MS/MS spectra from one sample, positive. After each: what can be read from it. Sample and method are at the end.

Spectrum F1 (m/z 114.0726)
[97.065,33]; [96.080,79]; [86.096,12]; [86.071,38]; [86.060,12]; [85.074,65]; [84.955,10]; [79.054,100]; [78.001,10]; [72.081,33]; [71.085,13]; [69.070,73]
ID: No confident formula. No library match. The spectrum may be mixed. Elutes at 313 s. Energy setting: 40.

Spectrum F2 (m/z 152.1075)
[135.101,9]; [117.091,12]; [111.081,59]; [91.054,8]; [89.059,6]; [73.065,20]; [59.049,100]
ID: By mass alone: 91.054 C7H7+, 73.065 C4H9O+, 59.049 C3H7O+. No confident formula. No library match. The spectrum may be mixed. Elutes at 313 s. Energy setting: 40.

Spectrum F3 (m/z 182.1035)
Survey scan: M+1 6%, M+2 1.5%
[137.046,100] (C5H5N4O+ loss of C2H7N)
ID: Likely formula C7H11N5O ([M+H]+, ion C7H12N5O+). Estimated probability 0.73. Elutes at 314 s. Energy setting: 40.

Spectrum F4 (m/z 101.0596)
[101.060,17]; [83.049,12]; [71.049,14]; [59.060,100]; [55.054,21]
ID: Composition C5H9O2+; not identified further. Possibly formed in the source. Some main peaks are unassigned, so the spectrum may be mixed. The spectrum may be mixed. Elutes at 314 s. Energy setting: 40.

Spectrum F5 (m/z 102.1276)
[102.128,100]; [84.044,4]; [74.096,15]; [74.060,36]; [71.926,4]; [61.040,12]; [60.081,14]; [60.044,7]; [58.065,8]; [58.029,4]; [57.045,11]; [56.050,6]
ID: Likely formula C6H15N ([M+H]+, ion C6H16N+). The spectrum may be mixed. Elutes at 314 s. Energy setting: 40.

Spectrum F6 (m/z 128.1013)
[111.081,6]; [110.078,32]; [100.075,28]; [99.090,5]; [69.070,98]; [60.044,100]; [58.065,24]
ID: No confident formula. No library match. The spectrum may be mixed. Elutes at 314 s. Energy setting: 40.

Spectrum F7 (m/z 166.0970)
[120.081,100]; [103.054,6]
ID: Likely formula C8H11N3O ([M+H]+, ion C8H12N3O+). The spectrum may be mixed. Elutes at 315 s. Energy setting: 40.

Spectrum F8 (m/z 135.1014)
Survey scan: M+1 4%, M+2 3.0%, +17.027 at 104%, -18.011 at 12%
[107.086,23]; [89.059,16] (C4H9O2+ loss of C2H6O); [77.898,17]; [76.923,15]; [73.065,100] (C4H9O+ loss of C2H6O2); [59.049,64] (C3H7O+ loss of C3H8O2)
ID: [M+H]+ of C6H14O3; a weak lead is 2-(2-Ethoxyethoxy)ethanol, CCOCCOCCO or something close to it. Likely class: Organooxygen compounds. Estimated probability 0.52. Elutes at 315 s. Energy setting: 40.
Candidates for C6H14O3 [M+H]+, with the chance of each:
- 2-(2-Ethoxyethoxy)ethanol, CCOCCOCCO, p=0.45
- none of these, p=0.55

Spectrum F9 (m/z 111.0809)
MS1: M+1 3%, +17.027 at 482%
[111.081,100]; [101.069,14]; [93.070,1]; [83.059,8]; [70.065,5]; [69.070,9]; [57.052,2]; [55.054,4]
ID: Losses from the precursor: H2O to 93.070, C2H2O to 69.070. By mass alone: 93.070 C7H9+, 70.065 C4H8N+, 69.070 C5H9+, 55.054 C4H7+. No confident formula. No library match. Elutes at 315 s. Energy setting: 40.

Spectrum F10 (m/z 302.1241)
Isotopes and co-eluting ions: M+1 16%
[231.938,5]; [166.086,18] (C9H12NO2+ loss of C5H4N4O); [137.046,100] (C5H5N4O+ loss of C9H11NO2); [120.081,36] (C8H10N+ loss of C6H6N4O3)
ID: Tentative composition C14H16N5O3+. This scan alone may not settle the call. Estimated probability 0.75. Elutes at 315 s. Energy setting: 40.

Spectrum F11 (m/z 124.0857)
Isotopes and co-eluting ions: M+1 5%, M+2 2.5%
[124.087,100] (precursor); [107.060,2] (C6H7N2+ loss of NH3); [83.060,7] (C4H7N2+ loss of C2H3N); [60.023,1]
ID: Tentative composition C6H10N3+. Estimated probability 0.86. Elutes at 316 s. Energy setting: 40.

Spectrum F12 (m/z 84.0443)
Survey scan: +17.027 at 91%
[84.044,100] (precursor); [56.050,25] (C3H6N+ loss of CO); [51.176,3]
ID: Likely formula C4H5NO ([M+H]+, ion C4H6NO+). This scan alone may not settle the call. Estimated probability 0.75. Elutes at 316 s. Energy setting: 40.

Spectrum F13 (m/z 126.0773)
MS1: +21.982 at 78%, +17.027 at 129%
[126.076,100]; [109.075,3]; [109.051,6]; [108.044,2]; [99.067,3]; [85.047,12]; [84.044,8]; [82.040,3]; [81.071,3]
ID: Composition C4H8N5+; not identified further. Elutes at 316 s. Energy setting: 40.

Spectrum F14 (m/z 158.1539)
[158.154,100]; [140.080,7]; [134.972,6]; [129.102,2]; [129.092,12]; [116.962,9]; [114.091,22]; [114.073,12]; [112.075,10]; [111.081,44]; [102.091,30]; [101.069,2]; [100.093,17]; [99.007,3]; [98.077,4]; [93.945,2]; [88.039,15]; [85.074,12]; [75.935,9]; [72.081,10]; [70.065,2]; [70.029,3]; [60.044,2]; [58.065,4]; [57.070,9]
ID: Likely formula C9H19NO ([M+H]+, ion C9H20NO+). The spectrum may be mixed. Elutes at 317 s. Energy setting: 40.

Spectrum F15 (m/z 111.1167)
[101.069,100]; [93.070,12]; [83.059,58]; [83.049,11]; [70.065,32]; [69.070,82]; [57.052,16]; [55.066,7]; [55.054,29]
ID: Losses from the precursor: C3H6 to 69.070. By mass alone: 69.070 C5H9+, 55.054 C4H7+. No confident formula. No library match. The spectrum may be mixed. Elutes at 318 s. Energy setting: 40.

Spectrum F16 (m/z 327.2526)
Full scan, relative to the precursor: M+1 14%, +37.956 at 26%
[327.253,64] (precursor); [251.046,4]; [251.000,5]; [174.992,19]; [127.112,43] (C8H15O+); [109.101,11] (C8H13+); [98.984,100]; [67.054,7] (C5H7+); [57.070,80] (C4H9+)
ID: Composition C19H35O4+; not identified further. Possibly formed in the source. Estimated probability 0.95. Elutes at 318 s. Energy setting: 40.

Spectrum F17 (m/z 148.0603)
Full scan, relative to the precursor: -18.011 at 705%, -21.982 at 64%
[106.049,67] (C3H8NO3+ loss of C2H2O); [100.075,100]; [92.028,26]; [88.039,31] (C3H6NO2+ loss of C2H4O2); [84.045,30] (C4H6NO+ loss of CH2O2 + H2O); [60.045,94] (C2H6NO+ loss of C3H4O3)
ID: Composition C5H10NO4+; not identified further. Estimated probability 1.00. Elutes at 318 s. Energy setting: 40.

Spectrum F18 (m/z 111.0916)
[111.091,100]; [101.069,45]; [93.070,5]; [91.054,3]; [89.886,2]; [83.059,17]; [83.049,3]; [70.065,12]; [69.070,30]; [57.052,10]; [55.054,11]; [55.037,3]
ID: Composition C6H11N2+; not identified further. Possibly formed in the source. The spectrum may be mixed. Elutes at 318 s. Energy setting: 40.

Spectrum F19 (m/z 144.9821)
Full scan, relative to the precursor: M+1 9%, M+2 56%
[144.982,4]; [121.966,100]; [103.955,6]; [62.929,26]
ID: Reads as inorganic or metal-containing ion. Estimated probability 0.80. Elutes at 319 s. Energy setting: 40.

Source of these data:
MS platform: Thermo Q Exactive HF-X Orbitrap
Method: data-dependent MS/MS, positive mode
Run type: pooled QC
Sample: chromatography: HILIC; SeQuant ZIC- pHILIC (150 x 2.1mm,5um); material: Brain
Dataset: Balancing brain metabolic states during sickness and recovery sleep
